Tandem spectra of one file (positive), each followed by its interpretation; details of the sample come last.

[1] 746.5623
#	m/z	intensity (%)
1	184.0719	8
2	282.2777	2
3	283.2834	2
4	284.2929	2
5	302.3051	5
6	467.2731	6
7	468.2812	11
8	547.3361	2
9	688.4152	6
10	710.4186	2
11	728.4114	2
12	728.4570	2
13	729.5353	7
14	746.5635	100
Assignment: Mass differences fit NH3 to 729.5353. RT = 106 s

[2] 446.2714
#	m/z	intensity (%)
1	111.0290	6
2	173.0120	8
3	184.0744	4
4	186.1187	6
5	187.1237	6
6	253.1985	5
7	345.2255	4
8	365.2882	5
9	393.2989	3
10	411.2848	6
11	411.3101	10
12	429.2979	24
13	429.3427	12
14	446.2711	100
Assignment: No confident match or formula. RT = 120 s

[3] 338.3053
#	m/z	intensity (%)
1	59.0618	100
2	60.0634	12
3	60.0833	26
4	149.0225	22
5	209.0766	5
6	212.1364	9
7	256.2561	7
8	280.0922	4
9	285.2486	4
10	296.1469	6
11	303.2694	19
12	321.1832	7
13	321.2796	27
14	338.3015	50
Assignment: Mass differences fit NH3 to 321.2796, H2O + NH3 to 303.2694. RT = 122 s

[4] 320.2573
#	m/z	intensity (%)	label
1	95.0836	4
2	131.0845	2
3	145.0644	1
4	145.0992	2
5	191.1063	3	C12H15O2+ loss of C8H19N
6	201.1240	2
7	237.1615	3
8	279.2226	5
9	285.1794	1
10	285.2221	2
11	302.2454	43
12	303.2318	75	C20H31O2+ loss of NH3
13	303.2942	6
14	320.2575	100	C20H34NO2+ (precursor)
Assignment: Best ion formula, uncertain: C20H34NO2+. Another ion of the same compound would help confirm this. Confidence 0.53. RT = 137 s

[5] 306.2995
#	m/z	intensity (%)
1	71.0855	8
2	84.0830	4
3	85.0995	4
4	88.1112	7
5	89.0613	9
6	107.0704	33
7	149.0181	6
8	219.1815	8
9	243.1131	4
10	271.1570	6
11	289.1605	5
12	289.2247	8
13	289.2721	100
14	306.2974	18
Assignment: Mass differences fit NH3 to 289.2721. Low-mass fragments fit 107.0704 C4H11O3+, 88.1112 C5H14N+, 71.0855 C5H11+. RT = 142 s

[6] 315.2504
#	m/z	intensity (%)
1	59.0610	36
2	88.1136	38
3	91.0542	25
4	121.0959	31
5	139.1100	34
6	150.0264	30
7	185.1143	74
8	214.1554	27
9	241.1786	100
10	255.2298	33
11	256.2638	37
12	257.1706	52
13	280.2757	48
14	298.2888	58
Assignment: Mass differences fit C2H4O2 to 255.2298. Low-mass fragments fit 91.0542 C7H7+, 59.0610 C2H7N2+. RT = 142 s

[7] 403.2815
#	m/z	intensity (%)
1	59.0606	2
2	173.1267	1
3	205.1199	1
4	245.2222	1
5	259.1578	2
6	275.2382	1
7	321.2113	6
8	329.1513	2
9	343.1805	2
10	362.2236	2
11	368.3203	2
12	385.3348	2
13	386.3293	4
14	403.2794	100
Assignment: Composition C23H40NaO4+; not identified further. Another ion of the same compound would help confirm this. RT = 151 s

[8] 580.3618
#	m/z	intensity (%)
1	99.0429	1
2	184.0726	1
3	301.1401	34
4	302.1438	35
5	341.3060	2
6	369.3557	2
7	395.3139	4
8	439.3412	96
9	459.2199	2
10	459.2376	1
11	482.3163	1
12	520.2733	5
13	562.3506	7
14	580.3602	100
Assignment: Mass differences fit C2H8NO4P to 439.3412. Formula candidates: C28H55NO9P+, score 0.83. The first would be C28H54NO9P as [M+H]+. If C28H55NO9P+: main product ions: 562.3506 C28H53NO8P+, 439.3412 C26H47O5+, 301.1401 C11H26O7P+. RT = 154 s

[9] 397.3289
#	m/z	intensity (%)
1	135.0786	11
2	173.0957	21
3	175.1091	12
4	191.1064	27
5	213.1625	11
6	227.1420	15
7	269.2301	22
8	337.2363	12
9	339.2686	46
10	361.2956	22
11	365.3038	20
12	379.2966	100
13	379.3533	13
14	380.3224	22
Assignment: Mass differences fit CH4O to 365.3038. RT = 171 s

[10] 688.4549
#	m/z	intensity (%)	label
1	184.0725	11	C5H15NO4P+
2	393.2957	1
3	415.2353	2
4	483.3684	1	C28H51O6+
5	503.3038	2
6	547.3740	1	C29H56O7P+ loss of C7H11NO2
7	606.4198	1
8	628.3997	1	C33H59NO8P+ loss of C3H8O
9	653.4611	1
10	670.3849	2
11	671.3761	1
12	671.4111	2
13	671.4697	1
14	688.4488	100	C36H67NO9P+ (precursor)
Assignment: A weak lead: PS O-30:3, C36H66NO9P, [M+H]+. Confidence 0.67. RT = 173 s

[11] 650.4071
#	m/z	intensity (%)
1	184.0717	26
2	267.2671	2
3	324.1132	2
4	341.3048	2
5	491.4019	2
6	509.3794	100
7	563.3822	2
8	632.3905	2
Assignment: Composition C32H61NO10P+; not identified further. RT = 181 s

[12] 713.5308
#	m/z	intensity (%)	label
1	59.0620	2
2	184.0700	4
3	323.2232	2
4	367.2805	63	C17H39N2O6+
5	368.2843	100
6	369.2360	2
7	369.2847	60
8	426.3204	3
9	426.3395	3
10	435.3673	3
11	653.3789	4
12	653.5318	12
13	678.5618	5
14	696.4938	4
Assignment: Composition C39H73N2O9+; not identified further. Another ion of the same compound would help confirm this. Confidence 0.94. RT = 188 s

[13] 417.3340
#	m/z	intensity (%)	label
1	119.0833	2
2	147.1138	2
3	159.1147	2
4	161.1333	10
5	184.0753	3
6	201.1661	2
7	255.2105	15	C19H27+ loss of C8H18O3
8	273.2213	33	C19H29O+ loss of C8H16O2
9	353.3240	6
10	381.3131	5	C27H41O+ loss of 2 H2O
11	382.3401	7
12	399.3229	15	C27H43O2+ loss of H2O
13	400.3562	8
14	417.3359	100	C27H45O3+ (precursor)
Assignment: Ion C27H45O3+, likely [M+H]+ of C27H44O3; structure open. Confidence 0.74. RT = 198 s.
Ranked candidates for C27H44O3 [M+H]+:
- Tigogenin, CC1CCC2(OC1)OC1CC3C4CCC5CC(O)CCC5(C)C4CCC3(C)C1C2C: 23%
- CC1CCC2(OC1)OC1CC3C4CCC5CCC(O)CC5(C)C4CCC3(C)C1C2C: 10%
- CC1=C(CCC(C)CO)OC2CC3C4CCC5CC(O)CCC5(C)C4CCC3(C)C12: 6%
- CC1CCC2(OC1)OC1CC3C4CCC5CCCCC5(C)C4CC(O)C3(C)C1C2C: 5%
- CC1COC2(CC3C(CC4C5CCC6CC(O)CCC6(C)C5CCC34C)O2)C(C)C1: 5%
- none of these: 51%

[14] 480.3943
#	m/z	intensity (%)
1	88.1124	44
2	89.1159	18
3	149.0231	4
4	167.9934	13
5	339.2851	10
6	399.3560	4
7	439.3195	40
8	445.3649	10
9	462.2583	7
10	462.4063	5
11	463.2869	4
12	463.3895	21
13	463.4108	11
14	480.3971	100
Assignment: Low-mass fragments fit 88.1124 C5H14N+. RT = 206 s

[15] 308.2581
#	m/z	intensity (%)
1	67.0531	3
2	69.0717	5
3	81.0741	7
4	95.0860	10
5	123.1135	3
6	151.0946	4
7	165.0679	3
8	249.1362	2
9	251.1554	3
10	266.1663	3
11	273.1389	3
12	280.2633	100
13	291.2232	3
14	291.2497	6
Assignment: Mass differences fit CO to 280.2633. Low-mass fragments fit 95.0860 C7H11+. Formula candidates: C19H34NO2+, score 0.39. RT = 208 s

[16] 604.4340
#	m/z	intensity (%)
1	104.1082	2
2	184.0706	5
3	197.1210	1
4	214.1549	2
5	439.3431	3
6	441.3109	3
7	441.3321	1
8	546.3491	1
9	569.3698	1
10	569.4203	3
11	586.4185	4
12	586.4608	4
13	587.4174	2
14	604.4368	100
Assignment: Best ion formula, uncertain: C32H63NO7P+. RT = 216 s

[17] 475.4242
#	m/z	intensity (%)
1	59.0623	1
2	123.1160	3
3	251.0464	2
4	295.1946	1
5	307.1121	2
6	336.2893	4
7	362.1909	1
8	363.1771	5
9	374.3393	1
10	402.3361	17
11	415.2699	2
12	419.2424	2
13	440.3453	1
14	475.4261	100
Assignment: Low-mass fragments fit 123.1160 C9H15+. Formula candidates: C30H55N2O2+, score 0.21. RT = 224 s

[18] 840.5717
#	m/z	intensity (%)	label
1	184.0719	11	C5H15NO4P+
2	655.4994	1
3	655.5665	2	C43H75O4+ loss of C3H8NO6P
4	681.5093	1
5	699.5220	2	C43H71O7+ loss of C3H12NO3P
6	782.5305	1	C43H77NO9P+ loss of C3H6O
7	804.5275	1
8	822.5595	15	C46H81NO9P+ loss of H2O
9	840.5707	100	C46H83NO10P+ (precursor)
Assignment: A weak lead: PC 38:5;O2, C46H82NO10P, [M+H]+. Confidence 0.59. RT = 227 s

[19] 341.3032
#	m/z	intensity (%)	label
1	81.0693	7	C6H9+
2	95.0847	9	C7H11+
3	109.1016	4
4	152.0638	5
5	165.0632	5
6	197.0814	4
7	239.2497	4
8	247.0520	6
9	254.1553	4
10	257.2485	19	C16H33O2+ loss of C5H8O
11	299.2578	100	C18H35O3+ loss of C3H6
12	301.1426	12
13	309.2803	7
14	341.3045	71	C21H41O3+ (precursor)
Assignment: Best ion formula, uncertain: C21H41O3+. A better scan would help confirm this. Confidence 0.79. RT = 228 s

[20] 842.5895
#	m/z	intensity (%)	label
1	184.0716	10	C9H12O4+•
2	503.4553	1	C30H64O3P+
3	504.4515	1	C29H63NO3P+
4	505.4684	7
5	639.5001	1
6	657.5429	1
7	701.5162	1
8	701.5303	1
9	783.4547	1
10	783.4984	1
11	806.5319	1
12	824.5786	15	C46H83NO9P+ loss of H2O
13	839.9103	1
14	842.5901	100	C46H85NO10P+ (precursor)
Assignment: Best ion formula, uncertain: C46H85NO10P+. Confidence 0.55. RT = 266 s

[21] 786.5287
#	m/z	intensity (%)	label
1	184.0718	31	C9H12O4+•
2	285.2427	4
3	311.2579	69	C19H35O3+
4	337.2782	3
5	361.2728	54	C23H37O3+
6	601.4789	3
7	601.5099	8
8	645.5493	3
9	728.4936	4
10	733.5358	3
11	751.4989	4
12	768.4729	3
13	768.5484	100
14	769.4996	36	C42H74O10P+ loss of NH3
Assignment: Composition C42H77NO10P+; not identified further. Confidence 0.98. RT = 275 s

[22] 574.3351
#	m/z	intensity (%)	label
1	149.0221	60	C8H5O3+
2	205.0851	41	C12H13O3+
3	279.1578	100	C16H23O4+
4	296.1802	3
5	411.3044	2
6	516.4351	1
7	539.4171	1
8	539.4385	1
9	556.4520	1
10	557.4259	1
Assignment: Best ion formula, uncertain: C32H48NO8+. Another ion of the same compound would help confirm this. Confidence 0.60. RT = 279 s

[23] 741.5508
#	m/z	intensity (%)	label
1	184.0729	17
2	359.2542	7
3	360.2599	11
4	364.2624	8
5	365.2682	7
6	536.4833	9	C37H62NO+
7	558.4804	58
8	572.4767	17
9	582.4937	7
10	600.5082	26
11	682.4725	100
12	723.5137	79
13	730.5383	25
14	731.5472	9
Assignment: Composition C39H79N2NaO7P+; not identified further. A better scan would help confirm this. Confidence 0.94. RT = 333 s

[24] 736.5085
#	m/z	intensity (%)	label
1	184.0717	5
2	326.2704	1
3	551.5025	100	C35H67O4+ loss of C3H8NO6P
4	736.5138	56	C38H75NO10P+ (precursor)
Assignment: Best ion formula, uncertain: C38H75NO10P+. Likely class: Glycerophospholipids. A better scan would help confirm this. Confidence 0.87. RT = 346 s

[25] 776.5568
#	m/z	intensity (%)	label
1	184.0729	15	C5H15NO4P+
2	354.2744	1
3	577.5126	1
4	591.5228	1
5	604.5261	1
6	635.5015	28
7	718.5090	1
8	732.5538	1
9	776.5526	100	C45H79NO7P+ (precursor)
Assignment: Best ion formula, uncertain: C45H79NO7P+. Confidence 0.61. RT = 358 s

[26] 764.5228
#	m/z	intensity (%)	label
1	313.2730	1
2	579.5339	43	C37H71O4+ loss of C6H4NO4P
3	623.5020	100	C41H67O4+ loss of C2H8NO4P
4	624.5059	2
5	764.5242	60	C43H75NO8P+ (precursor)
Assignment: Composition C43H75NO8P+; not identified further. A better scan would help confirm this. Confidence 0.91. RT = 376 s

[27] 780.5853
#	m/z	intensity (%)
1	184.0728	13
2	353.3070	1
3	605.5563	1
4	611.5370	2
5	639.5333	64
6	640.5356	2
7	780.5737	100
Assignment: Best ion formula, uncertain: C43H84NNaO7P+. Another ion of the same compound would help confirm this. Confidence 0.60. RT = 401 s

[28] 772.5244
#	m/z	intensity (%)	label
1	170.0579	5
2	184.0726	100
3	185.0767	20
4	186.0768	6
5	577.5172	5
6	603.5334	87
7	629.5444	4
8	631.5292	28
9	718.5587	5
10	729.4800	34	C41H71NaO7P+ loss of C2H5N
Assignment: Best ion formula, uncertain: C43H76NNaO7P+. A better scan would help confirm this. Confidence 0.75. RT = 406 s

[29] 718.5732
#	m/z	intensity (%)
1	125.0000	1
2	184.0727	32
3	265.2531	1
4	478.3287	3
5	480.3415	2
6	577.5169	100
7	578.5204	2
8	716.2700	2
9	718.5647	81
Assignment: Formula candidates: C40H81NO7P+, score 0.82. The first would be C40H80NO7P as [M+H]+. If C40H81NO7P+: peaks explained: 577.5169 C37H69O4+, 184.0727 C5H15NO4P+. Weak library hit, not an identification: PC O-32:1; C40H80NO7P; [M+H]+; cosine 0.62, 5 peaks. RT = 408 s

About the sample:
Sample origin: Mus musculus
Material: macrophages
Method: QTOF positive mode
Genotype: RAGE knockout
Project: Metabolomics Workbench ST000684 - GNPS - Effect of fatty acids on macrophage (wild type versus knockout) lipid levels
